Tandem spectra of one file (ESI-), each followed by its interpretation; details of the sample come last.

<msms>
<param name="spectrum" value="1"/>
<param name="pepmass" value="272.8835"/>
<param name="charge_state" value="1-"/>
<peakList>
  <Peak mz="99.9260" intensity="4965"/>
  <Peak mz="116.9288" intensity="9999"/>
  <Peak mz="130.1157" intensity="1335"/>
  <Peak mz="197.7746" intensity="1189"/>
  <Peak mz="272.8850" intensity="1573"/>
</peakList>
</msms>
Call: Reads as inorganic or metal-containing ion. Confidence 0.65. Retention 11.8 min. Energy setting: 77.

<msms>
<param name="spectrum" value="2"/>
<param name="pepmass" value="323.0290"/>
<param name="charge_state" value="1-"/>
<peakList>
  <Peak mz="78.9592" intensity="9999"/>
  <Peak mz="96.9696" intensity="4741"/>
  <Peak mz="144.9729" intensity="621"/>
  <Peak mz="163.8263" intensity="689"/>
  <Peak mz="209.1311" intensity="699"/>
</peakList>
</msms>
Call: [M-H]- of C9H13N2O9P; probably Uridine monophosphate, O=c1nc(O)ccn1C1OC(COP(=O)(O)O)C(O)C1O or a near isomer. Confidence 0.80. Retention 11.9 min. Energy setting: 77.
Possible structures for C9H13N2O9P [M-H]- (probability): 0.44 Uridine monophosphate, O=c1nc(O)ccn1C1OC(COP(=O)(O)O)C(O)C1O; 0.08 pseudouridine 5'-phosphate, O=c1[nH]cc(C2OC(COP(=O)(O)O)C(O)C2O)c(=O)[nH]1; 0.03 O=[N+]([O-])c1ccn(C2OC(COP(=O)(O)O)C(O)C2O)c1; 0.45 not listed

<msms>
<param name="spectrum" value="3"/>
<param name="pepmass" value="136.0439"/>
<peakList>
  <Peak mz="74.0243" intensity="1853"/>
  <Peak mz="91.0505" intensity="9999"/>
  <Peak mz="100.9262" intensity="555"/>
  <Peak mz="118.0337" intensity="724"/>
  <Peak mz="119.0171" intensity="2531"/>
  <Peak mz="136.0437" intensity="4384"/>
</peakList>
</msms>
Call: Precursor loses NH3 to 119.0171. Tentative composition C4H10NO2S-. Retention 11.9 min. Energy setting: 77.

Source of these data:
Organism: Escherichia coli
Mass spectrometer: Thermo Orbitrap Exploris 240
Strain: clinical isolate
Dose: 4x MIC
Time: 4 h
Material: bacterial cell pellet
Study: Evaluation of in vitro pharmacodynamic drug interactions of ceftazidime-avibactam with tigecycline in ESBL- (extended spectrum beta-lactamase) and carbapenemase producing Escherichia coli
